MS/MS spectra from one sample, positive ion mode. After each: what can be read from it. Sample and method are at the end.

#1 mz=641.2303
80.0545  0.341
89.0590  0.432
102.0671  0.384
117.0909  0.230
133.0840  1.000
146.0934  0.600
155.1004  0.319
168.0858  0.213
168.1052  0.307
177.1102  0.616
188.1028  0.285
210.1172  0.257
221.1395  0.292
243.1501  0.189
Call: Fragments with one fitting formula: 89.0590 C4H9O2+. Formula: undetermined. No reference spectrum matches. Elutes at 4.4 min.

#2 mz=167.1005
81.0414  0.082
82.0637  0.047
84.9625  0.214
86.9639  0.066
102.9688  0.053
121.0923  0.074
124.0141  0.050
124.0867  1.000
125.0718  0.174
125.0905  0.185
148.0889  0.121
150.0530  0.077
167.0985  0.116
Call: C8H12N3O+; most likely C8H11N3O as [M+H]+. No structure assigned. The selected precursor is its M+1 isotope peak. (p = 0.82). Elutes at 6.7 min.

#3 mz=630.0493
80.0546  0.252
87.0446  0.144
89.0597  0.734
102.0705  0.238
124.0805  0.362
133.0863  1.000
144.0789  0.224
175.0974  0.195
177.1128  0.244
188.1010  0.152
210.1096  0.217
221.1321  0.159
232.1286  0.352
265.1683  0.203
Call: Fragments with one fitting formula: 89.0597 C4H9O2+, 87.0446 C4H7O2+. Formula: undetermined. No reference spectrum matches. Elutes at 4.3 min.

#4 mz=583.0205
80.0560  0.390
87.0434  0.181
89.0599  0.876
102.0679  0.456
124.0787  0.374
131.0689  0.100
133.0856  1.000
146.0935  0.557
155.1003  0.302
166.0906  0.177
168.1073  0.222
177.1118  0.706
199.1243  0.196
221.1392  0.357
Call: Fragments with one fitting formula: 89.0599 C4H9O2+, 87.0434 C4H7O2+. Formula: undetermined. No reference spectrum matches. Elutes at 4.3 min.

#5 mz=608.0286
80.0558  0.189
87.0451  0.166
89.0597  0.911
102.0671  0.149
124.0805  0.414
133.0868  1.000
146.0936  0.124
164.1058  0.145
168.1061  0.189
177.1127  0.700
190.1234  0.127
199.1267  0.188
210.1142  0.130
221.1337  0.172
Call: Fragments with one fitting formula: 89.0597 C4H9O2+, 87.0451 C4H7O2+. Formula: undetermined. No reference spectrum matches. Elutes at 4.3 min.

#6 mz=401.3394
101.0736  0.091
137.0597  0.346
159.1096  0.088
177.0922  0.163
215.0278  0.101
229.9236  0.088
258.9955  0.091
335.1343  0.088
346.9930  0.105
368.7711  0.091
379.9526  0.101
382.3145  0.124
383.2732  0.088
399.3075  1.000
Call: The ion is C27H45O2+. A better scan would help confirm this. Some main peaks are unassigned, so the spectrum may be mixed. Elutes at 7.4 min.

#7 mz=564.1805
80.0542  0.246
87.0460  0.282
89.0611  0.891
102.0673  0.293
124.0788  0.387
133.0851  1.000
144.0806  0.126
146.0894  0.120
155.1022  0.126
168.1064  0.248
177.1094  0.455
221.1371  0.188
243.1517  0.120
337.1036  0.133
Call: Fragments with one fitting formula: 144.0806 C10H10N+, 89.0611 C4H9O2+. Formula: undetermined. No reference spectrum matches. Elutes at 4.3 min.

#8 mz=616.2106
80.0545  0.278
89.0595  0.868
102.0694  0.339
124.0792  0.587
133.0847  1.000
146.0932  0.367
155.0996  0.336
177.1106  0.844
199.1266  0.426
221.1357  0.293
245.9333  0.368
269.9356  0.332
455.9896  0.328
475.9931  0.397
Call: Fragments with one fitting formula: 89.0595 C4H9O2+. Formula: undetermined. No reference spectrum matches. Elutes at 4.3 min.

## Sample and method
Sample origin: Homo sapiens
Mass spectrometer: impact
Time: day 18
Clinical group: healthy
Method: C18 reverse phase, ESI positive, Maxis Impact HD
Extract: ethanol-water (9:1)
Material: feces
Project: Malawi Legume Study
